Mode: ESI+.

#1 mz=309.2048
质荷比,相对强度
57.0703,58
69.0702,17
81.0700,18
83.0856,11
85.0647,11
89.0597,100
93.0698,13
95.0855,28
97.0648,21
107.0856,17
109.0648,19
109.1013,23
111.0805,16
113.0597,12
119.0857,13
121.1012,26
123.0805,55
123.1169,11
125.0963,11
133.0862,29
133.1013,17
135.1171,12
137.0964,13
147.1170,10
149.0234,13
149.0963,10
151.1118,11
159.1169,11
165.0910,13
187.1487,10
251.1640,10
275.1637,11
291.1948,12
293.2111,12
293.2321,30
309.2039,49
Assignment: Ion formula probably C18H29O4+. A better scan would help confirm this. (p = 0.80). RT = 263 s.
Fragment ions: 57.0703: C4H9+; 69.0702: C5H9+; 81.0700: C6H9+; 83.0856: C6H11+; 85.0647: C5H9O+; 93.0698: C7H9+; 95.0855: C7H11+; 97.0648: C6H9O+; 107.0856: C8H11+; 109.0648: C7H9O+; 109.1013: C8H13+; 111.0805: C7H11O+; 113.0597: C6H9O2+; 119.0857: C9H11+; 121.1012: C9H13+; 123.0805: C8H11O+; 123.1169: C9H15+; 125.0963: C8H13O+; 133.1013: C10H13+; 135.1171: C10H15+; 137.0964: C9H13O+; 147.1170: C11H15+; 149.0234: C8H5O3+; 149.0963: C10H13O+; 151.1118: C10H15O+; 159.1169: C12H15+; 165.0910: C10H13O2+; 187.1487: C14H19+; 251.1640: C15H23O3+ (C3H6O lost); 275.1637: C17H23O3+ (CH6O lost); 291.1948: C18H27O3+ (H2O lost); 309.2039: C18H29O4+ (precursor)

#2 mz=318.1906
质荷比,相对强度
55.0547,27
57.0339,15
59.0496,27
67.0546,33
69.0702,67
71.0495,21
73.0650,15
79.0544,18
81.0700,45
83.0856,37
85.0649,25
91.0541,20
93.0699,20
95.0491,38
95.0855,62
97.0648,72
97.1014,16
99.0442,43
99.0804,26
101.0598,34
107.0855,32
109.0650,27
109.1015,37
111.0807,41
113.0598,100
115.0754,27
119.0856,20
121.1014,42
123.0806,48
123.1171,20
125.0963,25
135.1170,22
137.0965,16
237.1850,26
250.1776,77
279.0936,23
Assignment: Ion C15H28NO6+, likely [M+NH4]+ of C15H24O6; structure open. (p = 0.83). RT = 247 s.
Fragment ions: 55.0547: C4H7+; 57.0339: C3H5O+; 59.0496: C3H7O+; 67.0546: C5H7+; 69.0702: C5H9+; 71.0495: C4H7O+; 73.0650: C4H9O+; 79.0544: C6H7+; 81.0700: C6H9+; 83.0856: C6H11+; 85.0649: C5H9O+; 91.0541: C7H7+; 93.0699: C7H9+; 95.0491: C6H7O+; 95.0855: C7H11+; 97.0648: C6H9O+; 97.1014: C7H13+; 99.0442: C5H7O2+; 99.0804: C6H11O+; 101.0598: C5H9O2+; 107.0855: C8H11+; 109.0650: C7H9O+; 109.1015: C8H13+; 111.0807: C7H11O+; 113.0598: C6H9O2+; 115.0754: C6H11O2+; 119.0856: C9H11+; 121.1014: C9H13+; 123.0806: C8H11O+; 123.1171: C9H15+; 125.0963: C8H13O+; 135.1170: C10H15+; 137.0965: C9H13O+

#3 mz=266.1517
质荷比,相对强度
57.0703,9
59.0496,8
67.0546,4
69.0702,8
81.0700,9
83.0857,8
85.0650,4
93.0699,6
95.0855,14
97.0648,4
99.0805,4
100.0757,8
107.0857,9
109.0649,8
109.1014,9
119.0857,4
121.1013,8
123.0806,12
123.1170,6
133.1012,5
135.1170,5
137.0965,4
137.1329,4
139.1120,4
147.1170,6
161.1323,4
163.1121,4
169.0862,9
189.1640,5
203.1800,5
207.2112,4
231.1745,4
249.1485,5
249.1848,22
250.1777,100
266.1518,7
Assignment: Ion formula probably C13H25KNO2+. Another ion of the same compound would help confirm this. Some main peaks are unassigned, so the spectrum may be mixed. RT = 252 s

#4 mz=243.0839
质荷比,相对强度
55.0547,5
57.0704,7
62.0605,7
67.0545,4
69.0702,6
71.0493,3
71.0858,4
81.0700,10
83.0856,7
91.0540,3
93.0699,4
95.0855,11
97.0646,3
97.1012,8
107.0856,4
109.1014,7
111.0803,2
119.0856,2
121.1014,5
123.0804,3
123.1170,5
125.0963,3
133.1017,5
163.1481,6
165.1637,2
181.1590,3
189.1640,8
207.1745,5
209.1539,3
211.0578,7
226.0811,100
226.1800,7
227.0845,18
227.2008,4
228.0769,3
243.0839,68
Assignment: Ranked ion formulas (unconfirmed): C15H15OS+ (score 0.71, explains 72%). If C15H15OS+: main product ions: 211.0578 C14H11S+, 107.0856 C8H11+, 95.0855 C7H11+, 81.0700 C6H9+, 69.0702 C5H9+, 67.0545 C5H7+, 57.0704 C4H9+, 55.0547 C4H7+. RT = 260 s

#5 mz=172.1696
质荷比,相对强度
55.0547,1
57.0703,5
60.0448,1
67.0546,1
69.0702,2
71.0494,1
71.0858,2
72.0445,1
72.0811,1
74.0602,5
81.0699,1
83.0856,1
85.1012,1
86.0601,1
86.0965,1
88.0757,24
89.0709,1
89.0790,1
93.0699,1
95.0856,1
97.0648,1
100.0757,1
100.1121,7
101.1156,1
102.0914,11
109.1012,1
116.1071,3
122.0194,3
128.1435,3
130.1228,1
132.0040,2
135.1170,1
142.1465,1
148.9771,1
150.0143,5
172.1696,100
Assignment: Likely Decanamide, CCCCCCCCCC(N)=O (C10H21NO, [M+H]+). Likely class: Fatty Acyls. (p = 0.71). RT = 267 s.
Fragment ions: 57.0703: C4H9+; 60.0448: C2H6NO+; 69.0702: C5H9+; 71.0858: C5H11+; 74.0602: C3H8NO+ (C7H14 lost); 85.1012: C6H13+ (C4H9NO lost); 88.0757: C4H10NO+ (C6H12 lost); 95.0856: C7H11+ (C3H11NO lost); 100.0757: C5H10NO+ (C5H12 lost); 100.1121: C6H14N+ (C4H8O lost); 102.0914: C5H12NO+ (C5H10 lost); 109.1012: C8H13+ (C2H9NO lost); 116.1071: C6H14NO+ (C4H8 lost); 128.1435: C8H18N+ (C2H4O lost); 172.1696: C10H22NO+ (precursor)
Possible structures for C10H21NO [M+H]+ (probability): Decanamide, CCCCCCCCCC(N)=O: 71%; something else: 29%

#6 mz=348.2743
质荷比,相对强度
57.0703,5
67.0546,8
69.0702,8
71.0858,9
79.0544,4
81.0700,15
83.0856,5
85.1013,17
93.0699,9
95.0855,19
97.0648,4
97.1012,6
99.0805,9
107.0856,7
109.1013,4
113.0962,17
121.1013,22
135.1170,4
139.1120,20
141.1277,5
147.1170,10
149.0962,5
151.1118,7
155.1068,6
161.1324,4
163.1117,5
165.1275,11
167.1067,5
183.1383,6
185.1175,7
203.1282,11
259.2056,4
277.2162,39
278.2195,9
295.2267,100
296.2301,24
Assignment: Tentatively the lipid FA 18:1;O3 (C18H34O5, [M+NH4]+). (p = 0.57). RT = 245 s.
Fragment ions: 57.0703: C4H9+; 67.0546: C5H7+; 69.0702: C5H9+; 71.0858: C5H11+; 79.0544: C6H7+; 81.0700: C6H9+; 83.0856: C6H11+; 85.1013: C6H13+; 93.0699: C7H9+; 95.0855: C7H11+; 97.0648: C6H9O+; 97.1012: C7H13+; 99.0805: C6H11O+; 107.0856: C8H11+; 113.0962: C7H13O+; 121.1013: C9H13+; 135.1170: C10H15+; 139.1120: C9H15O+; 141.1277: C9H17O+; 147.1170: C11H15+; 149.0962: C10H13O+; 151.1118: C10H15O+; 155.1068: C9H15O2+; 161.1324: C12H17+; 163.1117: C11H15O+; 165.1275: C11H17O+; 167.1067: C10H15O2+; 183.1383: C11H19O2+; 185.1175: C10H17O3+; 203.1282: C10H19O4+; 277.2162: C18H29O2+ (H9NO3 lost); 295.2267: C18H31O3+ (2 H2O + NH3 lost)

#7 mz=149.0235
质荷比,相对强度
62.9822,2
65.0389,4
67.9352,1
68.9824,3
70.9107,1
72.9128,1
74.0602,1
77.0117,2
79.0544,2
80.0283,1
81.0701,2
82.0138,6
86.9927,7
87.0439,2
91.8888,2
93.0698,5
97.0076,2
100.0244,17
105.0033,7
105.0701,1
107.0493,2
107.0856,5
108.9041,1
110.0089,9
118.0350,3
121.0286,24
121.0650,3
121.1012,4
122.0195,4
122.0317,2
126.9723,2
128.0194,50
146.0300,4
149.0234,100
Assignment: Ion formula probably C8H5O3+. This spectrum alone may not be enough to confirm it. RT = 257 s

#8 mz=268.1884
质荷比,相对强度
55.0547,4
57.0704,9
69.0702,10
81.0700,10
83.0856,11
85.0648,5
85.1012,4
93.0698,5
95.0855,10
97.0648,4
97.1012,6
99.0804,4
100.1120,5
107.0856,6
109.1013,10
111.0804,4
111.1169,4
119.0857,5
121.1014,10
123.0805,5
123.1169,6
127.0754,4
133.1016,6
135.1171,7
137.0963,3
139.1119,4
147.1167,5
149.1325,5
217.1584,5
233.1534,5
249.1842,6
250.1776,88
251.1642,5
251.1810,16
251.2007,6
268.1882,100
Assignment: Ranked ion formulas (unconfirmed): C13H27NNaO3+ (score 0.33, explains 86%). Mass differences fit H2O to 250.1776. Small ions: 100.1120 C6H14N+, 97.1012 C7H13+, 85.0648 C5H9O+, 83.0856 C6H11+, 69.0702 C5H9+, 57.0704 C4H9+. RT = 251 s

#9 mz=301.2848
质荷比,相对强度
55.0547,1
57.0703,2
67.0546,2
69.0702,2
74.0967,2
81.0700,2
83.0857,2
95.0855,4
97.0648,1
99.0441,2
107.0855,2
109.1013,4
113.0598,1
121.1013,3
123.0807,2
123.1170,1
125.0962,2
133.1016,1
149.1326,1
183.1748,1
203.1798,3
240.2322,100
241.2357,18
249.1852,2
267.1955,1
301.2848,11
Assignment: [M+H]+ of C17H36N2O2; probably lauramidopropyl dimethylamine oxide, CCCCCCCCCCCC(=O)NCCC[N+](C)(C)[O-] or a near isomer. Likely class: Fatty Acyls. (p = 0.74). RT = 253 s.
Fragment ions: 240.2322: C15H30NO+ (C2H7NO lost); 301.2848: C17H37N2O2+ (precursor)
Possible structures for C17H36N2O2 [M+H]+ (probability): lauramidopropyl dimethylamine oxide, CCCCCCCCCCCC(=O)NCCC[N+](C)(C)[O-]: 74%; something else: 26%

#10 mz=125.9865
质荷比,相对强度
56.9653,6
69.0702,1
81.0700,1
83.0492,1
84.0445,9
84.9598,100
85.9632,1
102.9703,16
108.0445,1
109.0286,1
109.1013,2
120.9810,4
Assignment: Reads as calcium adduct ion (CaC3H4NO2+). (p = 0.65). RT = 263 s

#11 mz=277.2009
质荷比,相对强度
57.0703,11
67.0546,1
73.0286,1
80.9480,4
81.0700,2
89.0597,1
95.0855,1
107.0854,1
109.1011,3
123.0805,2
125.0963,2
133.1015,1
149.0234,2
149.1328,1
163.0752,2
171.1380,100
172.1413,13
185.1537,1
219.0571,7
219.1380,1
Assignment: [M+H]+ of C14H28O5; best candidate, uncertain: 2-[2-(2-hydroxyethoxy)ethoxy]ethyl octanoate, CCCCCCCC(=O)OCCOCCOCCO. Likely class: Fatty Acyls. (p = 0.63). RT = 257 s.
Fragment ions: 57.0703: C4H9+; 171.1380: C10H19O2+
Possible structures for C14H28O5 [M+H]+ (probability): 2-[2-(2-hydroxyethoxy)ethoxy]ethyl octanoate, CCCCCCCC(=O)OCCOCCOCCO: 63%; something else: 37%

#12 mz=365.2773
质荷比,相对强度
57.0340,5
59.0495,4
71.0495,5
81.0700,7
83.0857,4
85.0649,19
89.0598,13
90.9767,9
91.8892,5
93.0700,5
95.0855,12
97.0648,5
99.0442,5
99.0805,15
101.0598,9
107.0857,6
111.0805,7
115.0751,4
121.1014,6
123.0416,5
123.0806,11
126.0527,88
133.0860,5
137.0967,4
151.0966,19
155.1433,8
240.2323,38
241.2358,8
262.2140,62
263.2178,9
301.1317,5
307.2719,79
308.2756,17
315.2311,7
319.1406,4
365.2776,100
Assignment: [M+Na]+ of C19H38N2O3; probably Lauramidopropyl betaine, CCCCCCCCCCCC(=O)NCCC[N+](C)(C)CC(=O)[O-] or a near isomer. (p = 0.81). RT = 255 s.
Fragment ions: 57.0340: C3H5O+; 59.0495: C3H7O+; 71.0495: C4H7O+; 81.0700: C6H9+; 83.0857: C6H11+; 85.0649: C5H9O+; 93.0700: C7H9+; 95.0855: C7H11+; 97.0648: C6H9O+; 99.0442: C5H7O2+; 99.0805: C6H11O+; 101.0598: C5H9O2+; 107.0857: C8H11+; 111.0805: C7H11O+; 115.0751: C6H11O2+; 121.1014: C9H13+; 123.0416: C5H8NaO2+; 123.0806: C8H11O+; 126.0527: C4H9NNaO2+; 137.0967: C9H13O+; 155.1433: C10H19O+; 240.2323: C15H30NO+; 262.2140: C15H29NNaO+; 307.2719: C17H36N2NaO+ (C2H2O2 lost); 365.2776: C19H38N2NaO3+ (precursor)
Possible structures for C19H38N2O3 [M+Na]+ (probability): Lauramidopropyl betaine, CCCCCCCCCCCC(=O)NCCC[N+](C)(C)CC(=O)[O-]: 81%; something else: 19%

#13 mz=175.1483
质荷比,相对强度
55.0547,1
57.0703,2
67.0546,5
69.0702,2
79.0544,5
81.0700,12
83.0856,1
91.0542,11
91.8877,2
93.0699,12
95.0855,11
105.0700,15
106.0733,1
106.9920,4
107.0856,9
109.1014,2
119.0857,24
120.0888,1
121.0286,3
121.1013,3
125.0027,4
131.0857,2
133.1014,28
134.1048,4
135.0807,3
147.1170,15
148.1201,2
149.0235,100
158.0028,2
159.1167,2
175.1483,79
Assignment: Ion formula probably C13H19+. A better scan would help confirm this. (p = 0.79). RT = 248 s.
Fragment ions: 67.0546: C5H7+; 79.0544: C6H7+ (C7H12 lost); 81.0700: C6H9+ (C7H10 lost); 91.0542: C7H7+ (C6H12 lost); 93.0699: C7H9+ (C6H10 lost); 95.0855: C7H11+ (C6H8 lost); 105.0700: C8H9+ (C5H10 lost); 107.0856: C8H11+ (C5H8 lost); 119.0857: C9H11+ (C4H8 lost); 133.1014: C10H13+ (C3H6 lost); 147.1170: C11H15+ (C2H4 lost); 175.1483: C13H19+ (precursor)

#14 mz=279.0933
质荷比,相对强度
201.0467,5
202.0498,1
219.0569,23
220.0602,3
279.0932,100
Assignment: Ion formula probably C18H16OP+. RT = 248 s

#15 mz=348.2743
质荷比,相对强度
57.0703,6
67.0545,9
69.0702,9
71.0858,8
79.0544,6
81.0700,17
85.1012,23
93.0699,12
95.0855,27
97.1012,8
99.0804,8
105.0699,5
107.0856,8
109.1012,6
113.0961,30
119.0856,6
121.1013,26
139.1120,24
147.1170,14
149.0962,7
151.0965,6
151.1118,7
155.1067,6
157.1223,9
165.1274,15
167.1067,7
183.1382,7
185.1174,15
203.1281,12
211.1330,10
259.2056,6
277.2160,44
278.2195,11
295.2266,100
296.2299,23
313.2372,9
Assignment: Tentatively the lipid FA 18:1;O3 (C18H34O5, [M+NH4]+). (p = 0.57). RT = 266 s.
Fragment ions: 57.0703: C4H9+; 67.0545: C5H7+; 69.0702: C5H9+; 71.0858: C5H11+; 79.0544: C6H7+; 81.0700: C6H9+; 85.1012: C6H13+; 93.0699: C7H9+; 95.0855: C7H11+; 97.1012: C7H13+; 99.0804: C6H11O+; 105.0699: C8H9+; 107.0856: C8H11+; 109.1012: C8H13+; 113.0961: C7H13O+; 119.0856: C9H11+; 121.1013: C9H13+; 139.1120: C9H15O+; 147.1170: C11H15+; 149.0962: C10H13O+; 151.0965: C6H15O4+; 151.1118: C10H15O+; 155.1067: C9H15O2+; 157.1223: C9H17O2+; 165.1274: C11H17O+; 167.1067: C10H15O2+; 183.1382: C11H19O2+; 185.1174: C10H17O3+; 203.1281: C10H19O4+; 259.2056: C18H27O+ (H11NO4 lost); 277.2160: C18H29O2+ (H9NO3 lost); 295.2266: C18H31O3+ (2 H2O + NH3 lost); 313.2372: C18H33O4+ (H2O + NH3 lost)

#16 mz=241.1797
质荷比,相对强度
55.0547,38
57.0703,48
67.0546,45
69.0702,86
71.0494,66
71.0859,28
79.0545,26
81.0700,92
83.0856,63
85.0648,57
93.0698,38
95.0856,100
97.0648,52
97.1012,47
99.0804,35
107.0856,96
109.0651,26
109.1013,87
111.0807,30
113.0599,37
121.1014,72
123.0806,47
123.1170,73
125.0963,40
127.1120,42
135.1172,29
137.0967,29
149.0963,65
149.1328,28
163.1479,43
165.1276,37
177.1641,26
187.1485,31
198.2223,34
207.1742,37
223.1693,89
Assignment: Ion C14H25O3+, likely [M+H]+ of C14H24O3; structure open. (p = 0.78). RT = 248 s.
Fragment ions: 55.0547: C4H7+; 57.0703: C4H9+; 67.0546: C5H7+; 69.0702: C5H9+; 71.0494: C4H7O+; 71.0859: C5H11+; 79.0545: C6H7+; 81.0700: C6H9+; 83.0856: C6H11+; 85.0648: C5H9O+; 93.0698: C7H9+; 95.0856: C7H11+; 97.0648: C6H9O+; 97.1012: C7H13+; 99.0804: C6H11O+; 107.0856: C8H11+; 109.0651: C7H9O+; 109.1013: C8H13+; 111.0807: C7H11O+; 113.0599: C6H9O2+; 121.1014: C9H13+; 123.0806: C8H11O+; 123.1170: C9H15+; 125.0963: C8H13O+; 127.1120: C8H15O+; 135.1172: C10H15+; 137.0967: C9H13O+; 149.1328: C11H17+ (C3H8O3 lost); 163.1479: C12H19+ (C2H6O3 lost); 165.1276: C11H17O+ (C3H8O2 lost); 177.1641: C13H21+ (CH2O2 + H2O lost); 187.1485: C14H19+ (3 H2O lost); 223.1693: C14H23O2+ (H2O lost)
Possible structures for C14H24O3 [M+H]+ (probability): CC(=O)CCCCCCCC(=O)CCC(C)=O (in silico): 9%; tetradecane-2,6,13-trione, CC(=O)CCCCCCC(=O)CCCC(C)=O: 6%; tetradecane-2,5,8-trione, CCCCCCC(=O)CCC(=O)CCC(C)=O: 3%; something else: 82%

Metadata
Instrument: Q Exactive
Run type: blank
Project: Schizophrenia and aging study
